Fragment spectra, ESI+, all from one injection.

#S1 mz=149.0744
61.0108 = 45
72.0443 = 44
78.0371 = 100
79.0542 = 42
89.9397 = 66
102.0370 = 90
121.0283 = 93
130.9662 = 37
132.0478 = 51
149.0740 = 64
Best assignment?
Likely 3-amino-N-(2-sulfanylethyl)propanamide, NCCC(=O)NCCS (C5H12N2OS, [M+H]+). Elutes at 210 s.

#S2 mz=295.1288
55.0545 = 13 C4H7+
69.0699 = 16 C5H9+
81.0697 = 20 C6H9+
84.0444 = 26 C4H6NO+
95.0854 = 12 C7H11+
97.1010 = 15 C7H13+
120.0806 = 100 C8H10N+ phenylalanine immonium
136.0756 = 26 C8H10NO+
166.0861 = 65 C9H12NO2+ from *NC(Cc1ccccc1)C(=O)O
295.1288 = 14 C14H19N2O5+ precursor
Identity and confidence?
Likely Glutamylphenylalanine, NC(CCC(=O)NC(Cc1ccccc1)C(=O)O)C(=O)O (C14H18N2O5, [M+H]+). Likely class: Carboxylic acids and derivatives. Elutes at 201 s.
Chance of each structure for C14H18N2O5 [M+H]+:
- 73% Glutamylphenylalanine, NC(CCC(=O)NC(Cc1ccccc1)C(=O)O)C(=O)O
- 27% none of these

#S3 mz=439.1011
70.0651 = 5 C4H8N+
81.0332 = 9 C5H5O+
98.9840 = 7 H4O4P+
99.0441 = 4 C5H7O2+
172.0862 = 8 C10H10N3+
216.0759 = 7 C11H10N3O2+
243.0869 = 11 C12H11N4O2+
341.1237 = 11 C17H17N4O4+ loss of H3PO4
359.1368 = 4
439.1000 = 100 C17H20N4O8P+ precursor
Which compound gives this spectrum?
Likely formula C17H19N4O8P ([M+H]+, ion C17H20N4O8P+). Likely class: Pteridines and derivatives. Elutes at 206 s.
Chance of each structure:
- 24% Cc1cc2nc3c(O)nc(=O)nc-3n(CC(O)C(O)C3COP(=O)(O)O3)c2cc1C as [M+H]+
- 7% Cc1cc2nc3c(=O)[nH]c(=O)nc-3n(CC(O)C3OP(=O)(O)OCC3O)c2cc1C as [M+H]+ (in silico)
- 3% flavin mononucleotide, Cc1cc2nc3c(O)nc(=O)nc-3n(CC(O)C(O)C(O)COP(=O)(O)O)c2cc1C as [M+H-H2O]+
- 66% none of these

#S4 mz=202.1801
57.0700 = 19 C4H9+
62.0601 = 100 C2H8NO+
81.0697 = 11 C6H9+
85.0646 = 6 C5H9O+
102.0910 = 7 C5H12NO+
113.0416 = 10
123.1164 = 18 C9H15+ loss of C2H9NO2
146.1172 = 5 C7H16NO2+ loss of C4H8
185.0635 = 5
202.1797 = 34 C11H24NO2+ precursor
Which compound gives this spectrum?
Likely 4-Hydroxy-1-(2-hydroxyethyl)-2,2,6,6-tetramethylpiperidine, CC1(C)CC(O)CC(C)(C)N1CCO (C11H23NO2, [M+H]+). Elutes at 217 s.
Chance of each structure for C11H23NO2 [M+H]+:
- 85% 4-Hydroxy-1-(2-hydroxyethyl)-2,2,6,6-tetramethylpiperidine, CC1(C)CC(O)CC(C)(C)N1CCO
- 15% none of these

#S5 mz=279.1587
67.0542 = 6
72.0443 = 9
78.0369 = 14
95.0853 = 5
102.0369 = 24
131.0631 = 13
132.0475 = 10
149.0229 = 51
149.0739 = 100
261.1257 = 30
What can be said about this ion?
The ion is C16H23O4+. Much of the strong signal is not assigned to this ion. Elutes at 205 s.

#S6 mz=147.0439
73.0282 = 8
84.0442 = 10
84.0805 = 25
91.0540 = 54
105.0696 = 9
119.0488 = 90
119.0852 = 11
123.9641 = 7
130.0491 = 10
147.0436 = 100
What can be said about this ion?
Precursor loses CO to 119.0488. By mass alone: 91.0540 C7H7+, 84.0805 C5H10N+, 84.0442 C4H6NO+. Elutes at 207 s.

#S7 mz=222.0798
56.0496 = 30 C3H6N+
61.0106 = 25 C2H5S+
91.0539 = 10 C7H7+
104.0525 = 45 C4H10NS+
119.0487 = 27 C8H7O+
128.0702 = 32 C6H10NO2+ loss of C2H6O2S
147.0435 = 100
150.0579 = 13 C5H12NO2S+ loss of C3H4O2
174.0756 = 52 C7H12NO4+ loss of CH4S
176.0734 = 23 C7H14NO2S+ loss of CH2O2
What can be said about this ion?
The ion is C8H16NO4S+. Likely class: Carboxylic acids and derivatives. Elutes at 207 s.

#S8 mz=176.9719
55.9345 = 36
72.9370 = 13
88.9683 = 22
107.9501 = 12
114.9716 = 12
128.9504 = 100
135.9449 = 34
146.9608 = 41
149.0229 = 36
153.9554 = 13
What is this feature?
Reads as inorganic or metal-containing ion. Elutes at 214 s.

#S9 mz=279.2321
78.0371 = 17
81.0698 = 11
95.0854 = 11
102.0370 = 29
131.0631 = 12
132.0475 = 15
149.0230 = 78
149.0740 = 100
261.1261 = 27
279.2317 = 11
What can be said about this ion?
The ion is C18H31O2+. A better scan would help confirm this. Much of the strong signal is not assigned to this ion. Elutes at 202 s.

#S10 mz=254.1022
69.0697 = 2
71.0491 = 4
91.0541 = 7 C7H7+
119.0489 = 13 C8H7O+
122.9473 = 2
123.0435 = 5 C7H7O2+
136.0754 = 100 C8H10NO+
165.0541 = 7 C9H9O3+ loss of C3H7NO2
182.0813 = 5 C9H12NO3+ loss of C3H4O2
208.0962 = 51 C11H14NO3+ loss of CH2O2
Annotation?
[M+H]+ of C12H15NO5; best candidate, uncertain: N-Lactoyl-tyrosine (N-Lac-Tyr), CC(O)C(=O)NC(Cc1ccc(O)cc1)C(=O)O. Likely class: Carboxylic acids and derivatives. Elutes at 201 s.
Chance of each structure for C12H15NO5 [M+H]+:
- 65% N-Lactoyl-tyrosine (N-Lac-Tyr), CC(O)C(=O)NC(Cc1ccc(O)cc1)C(=O)O
- 35% none of these

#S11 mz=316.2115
81.0696 = 7 C6H9+
84.0806 = 8 C5H10N+
85.0647 = 7 C5H9O+
99.0439 = 8 C5H7O2+
102.0911 = 33 C5H12NO+
115.0386 = 8 C5H7O3+
123.1164 = 12 C9H15+
159.0647 = 13 C7H11O4+
216.1223 = 31 C10H18NO4+
316.2108 = 100 C16H30NO5+ precursor
What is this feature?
[M+H]+ of C16H29NO5; best candidate, uncertain: COC(=O)CCC(=O)OCCN1C(C)(C)CC(O)CC1(C)C. Likely class: Fatty Acyls. Elutes at 205 s.
Chance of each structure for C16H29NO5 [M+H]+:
- 59% COC(=O)CCC(=O)OCCN1C(C)(C)CC(O)CC1(C)C
- 7% C=C(CC(=O)OC)OOCCN1C(C)(C)CC(O)CC1(C)C
- 5% COC(=O)CCC(=O)OCCN1C(C)(C)CCC(O)C1(C)C
- 29% none of these

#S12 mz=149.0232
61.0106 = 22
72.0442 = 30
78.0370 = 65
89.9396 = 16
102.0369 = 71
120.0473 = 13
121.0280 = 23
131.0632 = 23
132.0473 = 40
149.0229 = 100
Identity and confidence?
Ion formula probably C8H5O3+. May be an in-source fragment. Much of the strong signal is not assigned to this ion. Elutes at 208 s.

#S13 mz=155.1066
55.0545 = 17 C4H7+
67.0542 = 95 C5H7+ loss of C4H8O2
72.9370 = 35
81.0697 = 30 C6H9+ loss of C3H6O2
95.0853 = 16 C7H11+ loss of C2H4O2
109.0646 = 13 C7H9O+ loss of C2H6O
109.1010 = 52 C8H13+ loss of CH2O2
113.9635 = 39
114.0912 = 100
131.9739 = 16
Identity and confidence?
Likely formula C9H14O2 ([M+H]+, ion C9H15O2+). Elutes at 197 s.
Chance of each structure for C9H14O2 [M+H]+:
- 14% 5-pent-1-enyloxolan-2-one, CCCC=CC1CCC(=O)O1
- 86% none of these

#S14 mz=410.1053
61.0109 = 21 C2H5S+
84.0443 = 31 C4H6NO+
88.0215 = 74 C3H6NS+
130.0499 = 100 C5H8NO3+
172.0602 = 14 C7H10NO4+
191.0488 = 21
307.0783 = 18 C11H19N2O4S2+
335.0725 = 44 C12H19N2O5S2+ loss of C2H5NO2
362.1012 = 11 C13H20N3O7S+ loss of CH4S
410.1044 = 14 C14H24N3O7S2+ precursor
Best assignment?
Likely formula C14H23N3O7S2 ([M+H]+, ion C14H24N3O7S2+). Elutes at 211 s.
Chance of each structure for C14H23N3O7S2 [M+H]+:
- 20% CSCSCC(NC(=O)CCC(NC(C)=O)C(=O)O)C(=O)NCC(=O)O (in silico)
- 5% CSCSCC(NC(=O)C(CCC(=O)O)NC(C)=O)C(=O)NCC(=O)O
- 75% none of these

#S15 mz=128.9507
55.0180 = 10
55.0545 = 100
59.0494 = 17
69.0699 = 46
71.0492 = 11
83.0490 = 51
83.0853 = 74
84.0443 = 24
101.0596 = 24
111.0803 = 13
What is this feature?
No confident match or formula. Elutes at 197 s.

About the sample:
Sample origin: Mus musculus
Acquired on: Q Exactive
Title: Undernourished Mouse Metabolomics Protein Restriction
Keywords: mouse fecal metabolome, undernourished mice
